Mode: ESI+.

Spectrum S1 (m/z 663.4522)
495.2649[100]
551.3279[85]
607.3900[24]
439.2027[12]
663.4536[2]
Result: [M+H]+ of C42H63O4P, probably Tris(2,4-di-tert-butylphenyl)phosphate, CC(C)(C)c1ccc(OP(=O)(Oc2ccc(C(C)(C)C)cc2C(C)(C)C)Oc2ccc(C(C)(C)C)cc2C(C)(C)C)c(C(C)(C)C)c1. (p = 0.80). RT 3613 s.
Possible structures for C42H63O4P [M+H]+ (probability): 0.80 Tris(2,4-di-tert-butylphenyl)phosphate, CC(C)(C)c1ccc(OP(=O)(Oc2ccc(C(C)(C)C)cc2C(C)(C)C)Oc2ccc(C(C)(C)C)cc2C(C)(C)C)c(C(C)(C)C)c1; 0.04 tris(3,5-ditert-butylphenyl) phosphate, CC(C)(C)c1cc(OP(=O)(Oc2cc(C(C)(C)C)cc(C(C)(C)C)c2)Oc2cc(C(C)(C)C)cc(C(C)(C)C)c2)cc(C(C)(C)C)c1; 0.16 none of these
Fragment ions: 439.2027 = C26H32O4P+; 495.2649 = C30H40O4P+; 551.3279 = C34H48O4P+; 607.3900 = C38H56O4P+ loss of C4H8; 663.4536 = C42H64O4P+ precursor

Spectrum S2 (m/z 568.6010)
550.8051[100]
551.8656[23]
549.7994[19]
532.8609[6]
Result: Tentative composition C37H78NO2+. RT 3614 s.

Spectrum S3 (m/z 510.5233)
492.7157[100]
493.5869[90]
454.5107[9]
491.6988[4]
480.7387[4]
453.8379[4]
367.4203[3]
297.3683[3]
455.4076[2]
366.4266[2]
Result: Composition C33H68NO2+; not identified further. This scan alone may not settle the call. Much of the strong signal is not assigned to this ion. RT 3615 s.

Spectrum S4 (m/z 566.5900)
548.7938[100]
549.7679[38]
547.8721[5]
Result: Reads as inorganic or metal-containing ion. This scan alone may not settle the call. (p = 0.75). RT 3617 s.

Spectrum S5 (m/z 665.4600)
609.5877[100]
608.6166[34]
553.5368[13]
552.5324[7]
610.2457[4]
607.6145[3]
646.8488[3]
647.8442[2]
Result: Tentative composition C42H64O4P+. The selected precursor is its M+2 isotope peak. RT 3617 s.

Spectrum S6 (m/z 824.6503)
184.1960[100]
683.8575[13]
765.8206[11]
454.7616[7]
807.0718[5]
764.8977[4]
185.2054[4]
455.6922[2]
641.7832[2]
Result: Tentative composition C48H91NO7P+. This scan alone may not settle the call. Much of the strong signal is not assigned to this ion. RT 3623 s.

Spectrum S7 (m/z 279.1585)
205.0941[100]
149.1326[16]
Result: Composition C16H23O4+; not identified further. This scan alone may not settle the call. Much of the strong signal is not assigned to this ion. RT 3626 s.

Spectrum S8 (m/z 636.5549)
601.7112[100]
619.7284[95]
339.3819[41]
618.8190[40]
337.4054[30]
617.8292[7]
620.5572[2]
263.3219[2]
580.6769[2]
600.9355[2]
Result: Composition C39H74NO5+; not identified further. This scan alone may not settle the call. Much of the strong signal is not assigned to this ion. RT 3628 s.

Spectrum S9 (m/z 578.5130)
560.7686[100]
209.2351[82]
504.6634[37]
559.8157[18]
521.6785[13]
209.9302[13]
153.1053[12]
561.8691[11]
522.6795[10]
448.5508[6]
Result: Reads as inorganic or metal-containing ion. (p = 0.80). RT 3629 s.

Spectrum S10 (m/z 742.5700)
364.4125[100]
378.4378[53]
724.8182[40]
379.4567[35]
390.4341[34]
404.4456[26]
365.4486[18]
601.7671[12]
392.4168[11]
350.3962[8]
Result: Composition C42H81NO7P+; not identified further. This scan alone may not settle the call. Much of the strong signal is not assigned to this ion. RT 3630 s.

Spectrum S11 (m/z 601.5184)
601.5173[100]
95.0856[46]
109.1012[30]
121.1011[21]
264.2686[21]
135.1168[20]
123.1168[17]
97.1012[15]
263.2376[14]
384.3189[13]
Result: Ion C39H69O4+, likely [M+H-H2O]+ of C39H70O5; structure open. (p = 0.82). RT 3633 s.
Fragment ions: 95.0856 = C7H11+; 97.1012 = C7H13+; 109.1012 = C8H13+; 121.1011 = C9H13+; 123.1168 = C9H15+; 135.1168 = C10H15+; 263.2376 = C18H31O+; 601.5173 = C39H69O4+ precursor

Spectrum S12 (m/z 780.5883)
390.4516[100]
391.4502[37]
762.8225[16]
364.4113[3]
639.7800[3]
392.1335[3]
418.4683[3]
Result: Tentative composition C45H83NO7P+. This scan alone may not settle the call. Much of the strong signal is not assigned to this ion. RT 3634 s.

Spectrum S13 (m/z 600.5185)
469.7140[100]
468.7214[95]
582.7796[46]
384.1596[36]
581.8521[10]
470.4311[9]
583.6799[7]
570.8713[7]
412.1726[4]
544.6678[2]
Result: Composition C35H70NO6+; not identified further. This scan alone may not settle the call. Much of the strong signal is not assigned to this ion. RT 3635 s.

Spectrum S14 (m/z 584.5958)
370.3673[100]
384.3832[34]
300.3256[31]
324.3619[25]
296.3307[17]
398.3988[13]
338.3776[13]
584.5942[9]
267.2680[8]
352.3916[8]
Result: Tentative composition C37H78NO3+. (p = 0.77). RT 3636 s.
Fragment ions: 267.2680 = C18H35O+; 296.3307 = C20H42N+; 300.3256 = C19H42NO+; 324.3619 = C22H46N+; 338.3776 = C23H48N+; 352.3916 = C24H50N+; 370.3673 = C23H48NO2+; 384.3832 = C24H50NO2+; 398.3988 = C25H52NO2+; 584.5942 = C37H78NO3+ precursor

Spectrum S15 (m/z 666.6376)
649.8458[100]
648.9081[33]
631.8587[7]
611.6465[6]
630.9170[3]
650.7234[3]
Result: Tentative composition C42H84NO4+. Much of the strong signal is not assigned to this ion. RT 3642 s.

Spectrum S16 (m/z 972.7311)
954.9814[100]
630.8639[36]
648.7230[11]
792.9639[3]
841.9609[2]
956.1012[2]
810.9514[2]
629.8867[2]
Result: Composition C54H102NO13+; not identified further. This scan alone may not settle the call. Much of the strong signal is not assigned to this ion. RT 3644 s.

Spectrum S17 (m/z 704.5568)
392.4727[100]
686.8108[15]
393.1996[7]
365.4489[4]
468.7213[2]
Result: Composition C39H79NO7P+; not identified further. This scan alone may not settle the call. RT 3652 s.

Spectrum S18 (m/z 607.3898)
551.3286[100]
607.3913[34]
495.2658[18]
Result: Ion C38H56O4P+, likely [M+H]+ of C38H55O4P; structure open. This scan alone may not settle the call. (p = 0.75). RT 3653 s.
Possible structures for C38H55O4P [M+H]+ (probability): 0.11 CC(C)(C)c1ccc(OP(=O)(Oc2ccc(C(C)(C)C)cc2C(C)(C)C)Oc2ccc(C(C)(C)C)cc2C(C)(C)C)cc1 (in silico); 0.05 (2-tert-butylphenyl) bis(2,4-ditert-butylphenyl) phosphate, CC(C)(C)c1ccc(OP(=O)(Oc2ccccc2C(C)(C)C)Oc2ccc(C(C)(C)C)cc2C(C)(C)C)c(C(C)(C)C)c1; 0.84 none of these
Fragment ions: 495.2658 = C30H40O4P+; 551.3286 = C34H48O4P+ loss of C4H8; 607.3913 = C38H56O4P+ precursor

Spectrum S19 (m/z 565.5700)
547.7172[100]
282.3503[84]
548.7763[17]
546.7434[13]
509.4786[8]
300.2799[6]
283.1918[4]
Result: Composition C36H73N2O2+; not identified further. This scan alone may not settle the call. Much of the strong signal is not assigned to this ion. RT 3655 s.

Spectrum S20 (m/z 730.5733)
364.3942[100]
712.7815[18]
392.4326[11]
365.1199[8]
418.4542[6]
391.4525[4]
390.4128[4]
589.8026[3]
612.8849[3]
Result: Tentative composition C41H81NO7P+. RT 3655 s.
Fragment ions: 364.3942 = C25H50N+

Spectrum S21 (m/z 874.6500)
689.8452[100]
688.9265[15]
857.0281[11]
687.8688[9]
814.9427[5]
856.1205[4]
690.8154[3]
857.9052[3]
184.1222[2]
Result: Tentative composition C48H93NO10P+. This scan alone may not settle the call. Much of the strong signal is not assigned to this ion. RT 3658 s.

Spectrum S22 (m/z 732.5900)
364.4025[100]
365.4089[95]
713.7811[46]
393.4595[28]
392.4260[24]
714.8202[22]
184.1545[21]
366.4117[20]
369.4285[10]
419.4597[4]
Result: Composition C41H83NO7P+; not identified further. This scan alone may not settle the call. Much of the strong signal is not assigned to this ion. RT 3661 s.

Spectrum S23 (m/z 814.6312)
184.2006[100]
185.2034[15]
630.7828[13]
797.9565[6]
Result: Tentative composition C46H89NO8P+. This scan alone may not settle the call. Much of the strong signal is not assigned to this ion. RT 3664 s.

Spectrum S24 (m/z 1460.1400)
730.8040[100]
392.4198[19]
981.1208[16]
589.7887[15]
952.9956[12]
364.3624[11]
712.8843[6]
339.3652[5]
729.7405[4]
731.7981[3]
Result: Tentative composition C82H161N2O14P2+. Another ion of the same compound would help confirm this. Much of the strong signal is not assigned to this ion. RT 3667 s.

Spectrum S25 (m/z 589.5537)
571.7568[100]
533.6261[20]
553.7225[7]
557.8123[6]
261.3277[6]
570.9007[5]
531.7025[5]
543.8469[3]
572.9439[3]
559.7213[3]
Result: Composition C39H73O3+; not identified further. This scan alone may not settle the call. Much of the strong signal is not assigned to this ion. RT 3667 s.

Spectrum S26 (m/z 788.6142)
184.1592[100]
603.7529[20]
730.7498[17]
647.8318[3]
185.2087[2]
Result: Tentative composition C44H87NO8P+. Much of the strong signal is not assigned to this ion. RT 3669 s.

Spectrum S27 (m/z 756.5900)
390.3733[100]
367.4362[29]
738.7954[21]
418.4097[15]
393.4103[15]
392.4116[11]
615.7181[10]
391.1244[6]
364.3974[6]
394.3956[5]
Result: Composition C43H83NO7P+; not identified further. Likely class: Glycerophospholipids. This scan alone may not settle the call. (p = 0.97). RT 3669 s.
Fragment ions: 390.3733 = C26H48NO+; 393.4103 = C27H53O+

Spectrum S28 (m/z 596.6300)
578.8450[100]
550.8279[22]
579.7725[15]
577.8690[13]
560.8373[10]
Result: Reads as inorganic or metal-containing ion. (p = 0.80). RT 3669 s.

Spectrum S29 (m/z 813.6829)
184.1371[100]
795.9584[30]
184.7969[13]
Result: Ion C47H94N2O6P+, likely [M+H]+ of C47H93N2O6P; structure open. This scan alone may not settle the call. (p = 0.76). RT 3671 s.

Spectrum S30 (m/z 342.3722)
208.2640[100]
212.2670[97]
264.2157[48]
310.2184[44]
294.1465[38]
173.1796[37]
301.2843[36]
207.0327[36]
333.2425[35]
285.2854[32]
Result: Composition C22H48NO+; not identified further. This scan alone may not settle the call. Much of the strong signal is not assigned to this ion. RT 3672 s.

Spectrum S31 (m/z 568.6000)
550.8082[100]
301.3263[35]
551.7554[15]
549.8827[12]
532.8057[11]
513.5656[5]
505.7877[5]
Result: Tentative composition C37H78NO2+. This scan alone may not settle the call. RT 3674 s.

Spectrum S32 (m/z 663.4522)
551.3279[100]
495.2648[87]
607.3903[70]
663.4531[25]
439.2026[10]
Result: [M+H]+ of C42H63O4P, probably Tris(2,4-di-tert-butylphenyl)phosphate, CC(C)(C)c1ccc(OP(=O)(Oc2ccc(C(C)(C)C)cc2C(C)(C)C)Oc2ccc(C(C)(C)C)cc2C(C)(C)C)c(C(C)(C)C)c1. Likely class: Organic phosphoric acids and derivatives. (p = 0.80). RT 3674 s.
Possible structures for C42H63O4P [M+H]+ (probability): 0.80 Tris(2,4-di-tert-butylphenyl)phosphate, CC(C)(C)c1ccc(OP(=O)(Oc2ccc(C(C)(C)C)cc2C(C)(C)C)Oc2ccc(C(C)(C)C)cc2C(C)(C)C)c(C(C)(C)C)c1; 0.04 tris(3,5-ditert-butylphenyl) phosphate, CC(C)(C)c1cc(OP(=O)(Oc2cc(C(C)(C)C)cc(C(C)(C)C)c2)Oc2cc(C(C)(C)C)cc(C(C)(C)C)c2)cc(C(C)(C)C)c1; 0.16 none of these
Fragment ions: 439.2026 = C26H32O4P+; 495.2648 = C30H40O4P+; 551.3279 = C34H48O4P+; 607.3903 = C38H56O4P+ loss of C4H8; 663.4531 = C42H64O4P+ precursor

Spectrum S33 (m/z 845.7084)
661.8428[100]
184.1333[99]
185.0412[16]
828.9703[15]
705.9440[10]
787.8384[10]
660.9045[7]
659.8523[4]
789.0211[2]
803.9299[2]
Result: Tentative composition C48H98N2O7P+. This scan alone may not settle the call. Much of the strong signal is not assigned to this ion. RT 3678 s.

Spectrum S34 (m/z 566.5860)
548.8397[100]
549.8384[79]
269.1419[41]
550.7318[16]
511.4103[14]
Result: Composition C37H76NO2+; not identified further. This scan alone may not settle the call. RT 3678 s.

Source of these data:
Organism or sample type: Homo sapiens
MS platform: LTQ Orbitrap Velos
Material: primary human airway epithelial cells
Method: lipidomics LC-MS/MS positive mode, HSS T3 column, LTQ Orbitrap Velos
Treatment: icMERS-CoV infection
Time: 0 h
Study: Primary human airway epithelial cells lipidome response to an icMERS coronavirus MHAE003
